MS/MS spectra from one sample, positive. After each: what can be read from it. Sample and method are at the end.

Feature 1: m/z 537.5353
282.2788	100	C18H36NO+
281.2950	28	C18H37N2+
299.3054	20	C18H39N2O+
283.2821	9
537.5353	3	precursor
Call: [M+H]+ of C34H68N2O2; a weak lead is N-[2-(hexadecanoylamino)ethyl]hexadecanamide, CCCCCCCCCCCCCCCC(=O)NCCNC(=O)CCCCCCCCCCCCCCC or something close to it. Likely class: Fatty Acyls. It comes off at 664 s.
Possible structures for C34H68N2O2 [M+H]+ (probability): N-[2-(hexadecanoylamino)ethyl]hexadecanamide, CCCCCCCCCCCCCCCC(=O)NCCNC(=O)CCCCCCCCCCCCCCC: 0.68; other: 0.32

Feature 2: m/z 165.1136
115.9641	100
124.0869	88	C6H10N3+
165.1138	82	precursor
83.0605	67	C4H7N2+
148.0869	61	C8H10N3+
133.9746	24
116.9717	23
125.0824	23	C5H9N4+
107.0603	19	C6H7N2+
123.0916	6	C7H11N2+
147.0917	4
125.0712	4
149.0821	4
Call: Ion formula probably C8H13N4+. It comes off at 629 s.

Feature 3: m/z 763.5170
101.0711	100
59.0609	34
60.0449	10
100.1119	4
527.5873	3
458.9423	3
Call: Unknown. It comes off at 631 s.

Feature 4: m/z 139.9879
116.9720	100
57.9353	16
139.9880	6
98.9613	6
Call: Reads as inorganic or metal-containing ion. It comes off at 657 s.

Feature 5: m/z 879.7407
81.0701	100	C6H9+
95.0857	93	C7H11+
67.0547	63	C5H7+
69.0703	47	C5H9+
83.0858	45	C6H11+
57.0704	41	C4H9+
109.1011	40	C8H13+
71.0860	39	C5H11+
879.7330	34	precursor
97.1013	32	C7H13+
123.1169	31	C9H15+
93.0700	26	C7H9+
107.0855	26	C8H11+
121.1014	26	C9H13+
135.1169	26	C10H15+
85.1013	24	C6H13+
597.4828	23	C37H66NaO4+
79.0544	21	C6H7+
55.0548	20	C4H7+
575.5051	8	C37H67O4+
623.4961	8
447.3457	7
82.0735	6
358.9732	6
790.1757	5
240.7452	5
Call: Likely formula C55H100O6 ([M+Na]+, ion C55H100NaO6+). Likely class: Glycerolipids. It comes off at 654 s.

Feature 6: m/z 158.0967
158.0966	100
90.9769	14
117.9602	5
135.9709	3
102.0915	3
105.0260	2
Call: Reads as inorganic or metal-containing ion. A better scan would help confirm this. It comes off at 638 s.

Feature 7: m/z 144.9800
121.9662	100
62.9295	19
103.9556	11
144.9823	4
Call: Reads as inorganic or metal-containing ion. A better scan would help confirm this. It comes off at 621 s.

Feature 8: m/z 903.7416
95.0856	100	C7H11+
67.0546	94	C5H7+
81.0701	90	C6H9+
69.0702	44	C5H9+
93.0701	43	C7H9+
83.0856	38	C6H11+
109.1014	35	C8H13+
121.1013	35	C9H13+
97.1009	24	C7H13+
135.1168	24	C10H15+
79.0545	14	C6H7+
623.4988	13	C39H68NaO4+
107.0855	13	C8H11+
123.1168	11	C9H15+
55.0547	11	C4H7+
903.7415	9	precursor
621.4863	9
601.5272	8
57.0704	8	C4H9+
71.0857	7	C5H11+
462.9664	7
854.1562	7
105.0699	7	C8H9+
447.3450	7
687.3914	6
209.8568	6
705.1307	6
85.0648	6	C5H9O+
Call: Likely formula C57H100O6 ([M+Na]+, ion C57H100NaO6+). Likely class: Glycerolipids. It comes off at 635 s.

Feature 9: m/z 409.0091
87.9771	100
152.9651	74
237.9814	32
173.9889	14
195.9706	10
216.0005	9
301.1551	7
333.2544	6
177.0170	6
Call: Reads as inorganic or metal-containing ion. It comes off at 641 s.

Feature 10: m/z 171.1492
171.1494	100	precursor
89.0711	85	C3H9N2O+
72.0448	72	C3H6NO+
116.9724	13
87.9772	12
83.0857	11	C6H11+
100.1122	9	C6H14N+
107.1362	6
Call: Likely formula C9H18N2O ([M+H]+, ion C9H19N2O+). It comes off at 661 s.
Possible structures for C9H18N2O [M+H]+ (probability): 3-Cyclohexyl-1,1-dimethylurea, CN(C)C(=O)NC1CCCCC1: 0.19; other: 0.81

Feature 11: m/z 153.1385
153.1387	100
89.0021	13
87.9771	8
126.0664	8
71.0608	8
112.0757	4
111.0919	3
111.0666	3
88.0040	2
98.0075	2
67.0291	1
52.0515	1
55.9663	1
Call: Ion formula probably C9H17N2+. A better scan would help confirm this. It comes off at 645 s.

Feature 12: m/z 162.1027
162.1026	100	precursor
122.0717	7	C6H8N3+
69.0913	5
Call: Likely formula C9H11N3 ([M+H]+, ion C9H12N3+). A better scan would help confirm this. It comes off at 641 s.
Possible structures for C9H11N3 [M+H]+ (probability): 2,8-dimethyl-1,4-dihydropyrido[3,4-d]pyrimidine, CC1=NCc2ccnc(C)c2N1: 0.06; N,6-dimethyl-N-prop-2-ynylpyrimidin-4-amine, C#CCN(C)c1cc(C)ncn1: 0.04; C1=CN(c2ccccn2)CCN1 (in silico): 0.03; other: 0.87

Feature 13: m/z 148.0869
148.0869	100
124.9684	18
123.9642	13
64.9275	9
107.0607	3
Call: The ion is C8H10N3+. A better scan would help confirm this. It comes off at 637 s.

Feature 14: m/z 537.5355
282.2793	100	C18H36NO+
281.2966	30	C18H37N2+
299.3062	19	C18H39N2O+
299.3575	5
335.8747	4
288.7480	4
193.2091	4
136.8449	4
62.9076	3
Call: [M+H]+ of C34H68N2O2; probably N-[2-(hexadecanoylamino)ethyl]hexadecanamide, CCCCCCCCCCCCCCCC(=O)NCCNC(=O)CCCCCCCCCCCCCCC or a near isomer. Likely class: Fatty Acyls. It comes off at 634 s.
Possible structures for C34H68N2O2 [M+H]+ (probability): N-[2-(hexadecanoylamino)ethyl]hexadecanamide, CCCCCCCCCCCCCCCC(=O)NCCNC(=O)CCCCCCCCCCCCCCC: 0.72; 2-hexyl-N-[2-(2-hexyldecanoylamino)ethyl]decanamide, CCCCCCCCC(CCCCCC)C(=O)NCCNC(=O)C(CCCCCC)CCCCCCCC: 0.04; other: 0.24

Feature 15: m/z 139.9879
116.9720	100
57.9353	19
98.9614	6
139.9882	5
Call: Reads as inorganic or metal-containing ion. A better scan would help confirm this. It comes off at 627 s.

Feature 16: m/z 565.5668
282.2788	100	C18H36NO+
310.3103	86	C20H40NO+
281.2954	33	C18H37N2+
309.3262	29	C20H41N2+
299.3054	28	C18H39N2O+
327.3359	10	C20H43N2O+
400.4076	9
356.2264	7
261.7461	7
114.8661	7
Call: [M+H]+ of C36H72N2O2; probably N-[2-(hexadecanoylamino)ethyl]octadecanamide, CCCCCCCCCCCCCCCCCC(=O)NCCNC(=O)CCCCCCCCCCCCCCC or a near isomer. Likely class: Fatty Acyls. It comes off at 635 s.
Possible structures for C36H72N2O2 [M+H]+ (probability): N-[2-(hexadecanoylamino)ethyl]octadecanamide, CCCCCCCCCCCCCCCCCC(=O)NCCNC(=O)CCCCCCCCCCCCCCC: 0.73; other: 0.27

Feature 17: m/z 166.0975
124.0870	100	C6H10N3+
115.9641	99
166.0972	71	precursor
125.0826	41
116.9721	34
83.0606	30	C4H7N2+
148.0869	26	C8H10N3+
133.9746	19
125.0716	13	C6H9N2O+
107.0606	12	C6H7N2+
102.9566	11
84.9461	6
125.9724	6
126.0663	5	C5H8N3O+
149.0826	5
149.0715	4
67.0297	3
59.0609	3
Call: Likely formula C8H11N3O ([M+H]+, ion C8H12N3O+). A better scan would help confirm this. It comes off at 633 s.

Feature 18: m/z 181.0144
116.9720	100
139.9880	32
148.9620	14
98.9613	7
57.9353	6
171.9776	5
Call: Reads as inorganic or metal-containing ion. It comes off at 639 s.

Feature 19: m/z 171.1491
171.1493	100	precursor
89.0711	77	C3H9N2O+
72.0447	58	C3H6NO+
116.9720	20
83.0858	11	C6H11+
87.9774	8
113.0669	4
75.9326	4
55.0548	4	C4H7+
Call: Likely formula C9H18N2O ([M+H]+, ion C9H19N2O+). It comes off at 631 s.
Possible structures for C9H18N2O [M+H]+ (probability): 3-Cyclohexyl-1,1-dimethylurea, CN(C)C(=O)NC1CCCCC1: 0.19; other: 0.81

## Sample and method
Acquired on: Q Exactive
Run type: blank
Title: ABX 3D Mouse Plates 22-28
Repository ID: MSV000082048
